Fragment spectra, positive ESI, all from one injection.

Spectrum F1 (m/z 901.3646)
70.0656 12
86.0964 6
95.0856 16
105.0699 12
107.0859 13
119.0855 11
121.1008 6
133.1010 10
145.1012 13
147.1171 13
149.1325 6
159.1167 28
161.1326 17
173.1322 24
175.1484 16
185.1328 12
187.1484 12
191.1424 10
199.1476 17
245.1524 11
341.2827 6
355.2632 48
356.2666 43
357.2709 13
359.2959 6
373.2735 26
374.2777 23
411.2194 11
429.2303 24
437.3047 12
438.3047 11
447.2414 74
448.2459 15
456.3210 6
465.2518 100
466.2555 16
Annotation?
Likely formula C48H54N4O12 ([M+Na]+, ion C48H54N4NaO12+). Another ion of the same compound would help confirm this. RT = 3.9 min

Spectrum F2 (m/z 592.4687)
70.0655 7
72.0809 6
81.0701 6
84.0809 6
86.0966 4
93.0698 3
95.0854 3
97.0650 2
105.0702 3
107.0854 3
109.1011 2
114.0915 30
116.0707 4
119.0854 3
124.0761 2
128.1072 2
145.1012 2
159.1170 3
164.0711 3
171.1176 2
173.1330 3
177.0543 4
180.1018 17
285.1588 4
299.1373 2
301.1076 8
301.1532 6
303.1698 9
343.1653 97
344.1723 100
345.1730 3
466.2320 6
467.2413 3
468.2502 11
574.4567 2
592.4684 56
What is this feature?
By mass alone: 84.0809 C5H10N+, 81.0701 C6H9+, 70.0655 C4H8N+. RT = 3.6 min

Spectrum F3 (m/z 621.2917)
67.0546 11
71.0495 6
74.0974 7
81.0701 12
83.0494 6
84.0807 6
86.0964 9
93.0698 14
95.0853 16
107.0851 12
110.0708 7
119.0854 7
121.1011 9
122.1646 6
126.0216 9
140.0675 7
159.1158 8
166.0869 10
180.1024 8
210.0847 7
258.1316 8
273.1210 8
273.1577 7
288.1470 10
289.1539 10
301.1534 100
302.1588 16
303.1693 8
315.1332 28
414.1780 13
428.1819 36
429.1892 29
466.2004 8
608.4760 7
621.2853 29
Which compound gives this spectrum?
Fragments: 429.1892 C24H29O7+, 428.1819 C22H26N3O6+, 315.1332 C17H19N2O4+, 301.1534 C17H21N2O3+. Tentative composition C33H41N4O8+. RT = 4.3 min

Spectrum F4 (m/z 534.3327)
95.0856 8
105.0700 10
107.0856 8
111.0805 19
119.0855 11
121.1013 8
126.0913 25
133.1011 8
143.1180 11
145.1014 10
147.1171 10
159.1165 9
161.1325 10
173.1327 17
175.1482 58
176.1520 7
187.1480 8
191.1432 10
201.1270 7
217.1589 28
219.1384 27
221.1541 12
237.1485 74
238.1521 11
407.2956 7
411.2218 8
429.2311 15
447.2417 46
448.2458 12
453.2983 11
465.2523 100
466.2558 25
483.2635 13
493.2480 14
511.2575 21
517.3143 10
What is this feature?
By mass alone: 173.1327 C13H17+, 145.1014 C11H13+, 119.0855 C9H11+. RT = 4.0 min

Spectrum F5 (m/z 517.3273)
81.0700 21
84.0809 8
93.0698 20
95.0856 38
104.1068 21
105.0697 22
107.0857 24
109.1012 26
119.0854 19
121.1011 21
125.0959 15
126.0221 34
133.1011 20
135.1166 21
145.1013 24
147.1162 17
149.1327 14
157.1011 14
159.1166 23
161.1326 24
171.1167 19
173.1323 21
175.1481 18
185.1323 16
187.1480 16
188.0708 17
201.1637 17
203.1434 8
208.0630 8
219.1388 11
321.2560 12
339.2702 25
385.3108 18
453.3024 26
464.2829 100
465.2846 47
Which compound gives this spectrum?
Main product ions: 464.2829 C26H42NO4S+, 95.0856 C7H11+. Tentative composition C26H49N2O6S+. Likely class: Steroids and steroid derivatives. RT = 4.1 min

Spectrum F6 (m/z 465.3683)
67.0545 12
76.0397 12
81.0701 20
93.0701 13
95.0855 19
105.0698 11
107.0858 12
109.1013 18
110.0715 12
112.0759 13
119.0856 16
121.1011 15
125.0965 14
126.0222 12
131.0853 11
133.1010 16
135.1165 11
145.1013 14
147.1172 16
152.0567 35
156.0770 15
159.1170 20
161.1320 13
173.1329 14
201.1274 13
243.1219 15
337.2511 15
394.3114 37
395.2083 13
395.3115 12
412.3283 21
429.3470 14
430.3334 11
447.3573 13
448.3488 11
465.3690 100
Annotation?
[M+H]+ of C27H48N2O4; probably 1,3-diaminopropane-CA, CC(CCC(=O)NCCCN)C1CCC2C3C(O)CC4CC(O)CCC4(C)C3CC(O)C12C or a near isomer. Likely class: Steroids and steroid derivatives. A better scan would help confirm this. RT = 3.4 min.
Candidates, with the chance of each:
  1,3-diaminopropane-CA, CC(CCC(=O)NCCCN)C1CCC2C3C(O)CC4CC(O)CCC4(C)C3CC(O)C12C as [M+H]+, p=0.09
  CC(CCC(=O)NCCCN)C1CCC2C3C(O)C(O)C4CC(O)CCC4(C)C3CCC12C as [M+H]+ (in silico), p=0.06
  CC(CCC(=O)NC1CC1)C1CCC2C3C(O)CC4CC(O)CCC4(C)C3CC(O)C12C as [M+NH4]+, p=0.04
  not listed, p=0.81

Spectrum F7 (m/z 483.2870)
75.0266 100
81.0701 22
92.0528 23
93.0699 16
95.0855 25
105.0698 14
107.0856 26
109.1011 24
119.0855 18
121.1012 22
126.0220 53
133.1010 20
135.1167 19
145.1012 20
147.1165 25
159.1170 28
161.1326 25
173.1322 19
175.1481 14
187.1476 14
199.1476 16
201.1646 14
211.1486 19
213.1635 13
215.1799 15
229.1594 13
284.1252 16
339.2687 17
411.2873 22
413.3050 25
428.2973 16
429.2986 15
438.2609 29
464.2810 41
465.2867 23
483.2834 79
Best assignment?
By mass alone: 161.1326 C12H17+, 159.1170 C12H15+, 107.0856 C8H11+. RT = 4.1 min

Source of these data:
Source: Mus musculus
Acquired on: Q Exactive
Study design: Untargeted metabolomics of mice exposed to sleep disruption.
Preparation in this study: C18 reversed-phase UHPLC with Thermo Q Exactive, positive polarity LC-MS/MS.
Sample metadata: treatment: sleep disruption (group not specified); strain: C57BL/6N; method: C18 reversed-phase UHPLC, positive mode, Q Exactive
Project: ONR MouseStudy
Keywords: Sleep disruption
Accession: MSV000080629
